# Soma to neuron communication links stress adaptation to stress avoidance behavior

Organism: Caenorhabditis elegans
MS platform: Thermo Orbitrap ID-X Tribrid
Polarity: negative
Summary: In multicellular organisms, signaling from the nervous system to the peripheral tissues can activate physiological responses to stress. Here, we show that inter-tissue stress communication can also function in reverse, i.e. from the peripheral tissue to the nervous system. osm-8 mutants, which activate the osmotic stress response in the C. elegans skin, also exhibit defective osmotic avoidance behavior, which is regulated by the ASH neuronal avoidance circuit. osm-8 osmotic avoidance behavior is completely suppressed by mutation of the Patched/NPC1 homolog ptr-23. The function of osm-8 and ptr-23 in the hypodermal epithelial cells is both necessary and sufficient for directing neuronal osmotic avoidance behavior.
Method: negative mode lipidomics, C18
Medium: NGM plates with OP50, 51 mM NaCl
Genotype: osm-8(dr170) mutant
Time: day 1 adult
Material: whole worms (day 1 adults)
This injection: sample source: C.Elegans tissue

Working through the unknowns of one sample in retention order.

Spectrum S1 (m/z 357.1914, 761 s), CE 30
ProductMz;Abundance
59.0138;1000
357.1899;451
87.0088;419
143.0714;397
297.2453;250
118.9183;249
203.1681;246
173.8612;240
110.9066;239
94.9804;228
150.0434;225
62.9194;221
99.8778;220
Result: Tentative composition C18H29O7-. The spectrum may be mixed.

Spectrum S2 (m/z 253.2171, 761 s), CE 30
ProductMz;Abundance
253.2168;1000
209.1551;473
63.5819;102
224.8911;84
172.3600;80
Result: Composition C16H29O2-; not identified further. A better scan would help confirm this. Confidence 0.98. The spectrum may be mixed.
Peaks:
209.1551 C13H21O2-
253.2168 precursor

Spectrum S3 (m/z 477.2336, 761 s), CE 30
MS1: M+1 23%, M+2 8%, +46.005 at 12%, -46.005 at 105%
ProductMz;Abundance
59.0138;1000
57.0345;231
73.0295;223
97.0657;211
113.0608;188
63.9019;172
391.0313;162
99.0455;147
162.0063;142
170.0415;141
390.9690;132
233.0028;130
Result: Tentative composition C22H37O11-. Confidence 0.68.
Peaks:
57.0345 C3H5O-
59.0138 C2H3O2-
73.0295 C3H5O2-
97.0657 C6H9O-
99.0455 C5H7O2-
113.0608 C6H9O2-

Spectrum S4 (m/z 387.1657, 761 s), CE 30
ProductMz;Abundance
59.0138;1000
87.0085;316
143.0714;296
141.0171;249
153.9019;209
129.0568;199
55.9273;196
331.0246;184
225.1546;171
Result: Tentative composition C18H27O9-. A better scan would help confirm this. Confidence 0.89. The spectrum may be mixed.
Peaks:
59.0138 C2H3O2-
87.0085 C3H3O3-
143.0714 C7H11O3-

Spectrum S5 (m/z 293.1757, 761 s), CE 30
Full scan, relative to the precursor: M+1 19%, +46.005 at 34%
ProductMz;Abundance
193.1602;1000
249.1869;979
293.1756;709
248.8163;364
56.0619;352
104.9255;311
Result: C17H25O4-; most likely C17H26O4 as [M-H]-. No structure assigned. Confidence 0.78.
Peaks:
193.1602 C13H21O-
249.1869 C16H25O2-
293.1756 precursor

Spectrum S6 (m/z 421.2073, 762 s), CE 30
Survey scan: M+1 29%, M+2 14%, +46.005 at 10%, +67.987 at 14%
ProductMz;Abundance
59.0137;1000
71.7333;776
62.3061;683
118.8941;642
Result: Tentative composition C19H33O10-. A better scan would help confirm this. Some main peaks are unassigned, so the spectrum may be mixed.

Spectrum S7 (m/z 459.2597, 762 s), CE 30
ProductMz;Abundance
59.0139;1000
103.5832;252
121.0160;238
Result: Tentative composition C23H39O9-. A better scan would help confirm this. Confidence 0.74. The spectrum may be mixed.
Peaks:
59.0139 C2H3O2-

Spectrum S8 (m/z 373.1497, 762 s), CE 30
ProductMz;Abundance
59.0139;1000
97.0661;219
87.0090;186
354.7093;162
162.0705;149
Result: Tentative composition C17H25O9-. Confidence 0.61. The spectrum may be mixed.
Peaks:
59.0139 C2H3O2-
87.0090 C3H3O3-
97.0661 C6H9O-

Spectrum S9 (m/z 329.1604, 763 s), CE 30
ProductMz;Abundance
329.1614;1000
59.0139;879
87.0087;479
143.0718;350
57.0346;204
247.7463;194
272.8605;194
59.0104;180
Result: Composition C16H25O7-; not identified further. A better scan would help confirm this. Confidence 0.94. The spectrum may be mixed.
Peaks:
57.0346 C3H5O-
59.0139 C2H3O2-
87.0087 C3H3O3-
143.0718 C7H11O3-
329.1614 precursor

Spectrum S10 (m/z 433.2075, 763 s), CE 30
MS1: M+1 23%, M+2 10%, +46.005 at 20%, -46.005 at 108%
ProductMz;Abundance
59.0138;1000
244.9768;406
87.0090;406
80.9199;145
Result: Tentative composition C20H33O10-. A better scan would help confirm this. Confidence 0.81.
Peaks:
59.0138 C2H3O2-
87.0090 C3H3O3-

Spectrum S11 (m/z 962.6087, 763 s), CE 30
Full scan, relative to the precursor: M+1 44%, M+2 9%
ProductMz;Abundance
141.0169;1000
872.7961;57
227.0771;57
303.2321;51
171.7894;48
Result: Tentative composition C51H90NNaO12P-. This ion alone may not settle the call. Confidence 0.71.
Peaks:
141.0169 C4H6NaO4-
227.0771 C7H15O8-
303.2321 C20H31O2-

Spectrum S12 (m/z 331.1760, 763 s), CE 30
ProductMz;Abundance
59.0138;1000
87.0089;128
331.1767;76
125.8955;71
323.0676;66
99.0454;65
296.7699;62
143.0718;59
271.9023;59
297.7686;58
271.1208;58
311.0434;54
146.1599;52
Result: Tentative composition C16H27O7-. A better scan would help confirm this. Confidence 0.87. The spectrum may be mixed.
Peaks:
59.0138 C2H3O2-
87.0089 C3H3O3-
99.0454 C5H7O2-
143.0718 C7H11O3-
331.1767 precursor

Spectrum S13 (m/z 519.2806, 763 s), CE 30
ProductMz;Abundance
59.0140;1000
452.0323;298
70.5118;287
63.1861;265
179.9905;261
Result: Tentative composition C25H43O11-. A better scan would help confirm this. Confidence 0.86. The spectrum may be mixed.
Peaks:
59.0140 C2H3O2-

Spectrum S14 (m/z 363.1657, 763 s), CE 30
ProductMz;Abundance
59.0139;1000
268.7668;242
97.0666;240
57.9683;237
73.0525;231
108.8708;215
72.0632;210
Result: Tentative composition C16H27O9-. Confidence 0.65. The spectrum may be mixed.
Peaks:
59.0139 C2H3O2-
97.0666 C6H9O-

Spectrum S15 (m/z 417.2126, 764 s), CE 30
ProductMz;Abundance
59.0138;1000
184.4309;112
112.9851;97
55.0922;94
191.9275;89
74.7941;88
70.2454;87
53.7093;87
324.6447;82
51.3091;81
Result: Tentative composition C20H33O9-. Confidence 0.67. The spectrum may be mixed.
Peaks:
59.0138 C2H3O2-

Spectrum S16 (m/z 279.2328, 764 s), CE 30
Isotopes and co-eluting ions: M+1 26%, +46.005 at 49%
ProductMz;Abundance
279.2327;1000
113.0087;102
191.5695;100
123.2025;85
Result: Tentative composition C18H31O2-. A better scan would help confirm this.

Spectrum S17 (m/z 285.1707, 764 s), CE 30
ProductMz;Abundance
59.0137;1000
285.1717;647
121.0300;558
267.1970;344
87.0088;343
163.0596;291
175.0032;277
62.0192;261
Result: Tentative composition C15H25O5-. Confidence 0.62. The spectrum may be mixed.
Peaks:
59.0137 C2H3O2-
87.0088 C3H3O3-
121.0300 C7H5O2-
285.1717 precursor

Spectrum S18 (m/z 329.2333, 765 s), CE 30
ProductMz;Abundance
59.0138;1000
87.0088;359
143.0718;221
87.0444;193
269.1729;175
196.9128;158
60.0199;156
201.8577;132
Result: Tentative composition C18H33O5-. Confidence 0.57. The spectrum may be mixed.
Peaks:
59.0138 C2H3O2-
87.0088 C3H3O3-
87.0444 C4H7O2-
143.0718 C7H11O3-

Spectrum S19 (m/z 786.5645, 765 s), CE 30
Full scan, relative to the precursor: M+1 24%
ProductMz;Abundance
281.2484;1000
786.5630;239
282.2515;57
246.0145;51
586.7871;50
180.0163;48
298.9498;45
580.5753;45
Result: Tentatively the lipid PS O-37:2 (C43H82NO9P, [M-H]-). Confidence 0.54.
Peaks:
281.2484 C18H33O2-
786.5630 precursor

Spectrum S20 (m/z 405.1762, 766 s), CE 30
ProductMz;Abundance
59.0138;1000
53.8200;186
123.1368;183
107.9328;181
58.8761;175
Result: Tentative composition C18H29O10-. Confidence 0.85. The spectrum may be mixed.
Peaks:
59.0138 C2H3O2-

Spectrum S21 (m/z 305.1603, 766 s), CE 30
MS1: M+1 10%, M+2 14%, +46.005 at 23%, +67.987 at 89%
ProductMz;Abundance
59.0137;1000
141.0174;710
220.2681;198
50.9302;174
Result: Tentative composition C14H25O7-. A better scan would help confirm this.

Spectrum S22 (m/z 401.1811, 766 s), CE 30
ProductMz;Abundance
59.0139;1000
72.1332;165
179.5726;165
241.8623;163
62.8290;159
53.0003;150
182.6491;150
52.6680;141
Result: Tentative composition C19H29O9-. Some main peaks are unassigned, so the spectrum may be mixed. The spectrum may be mixed.
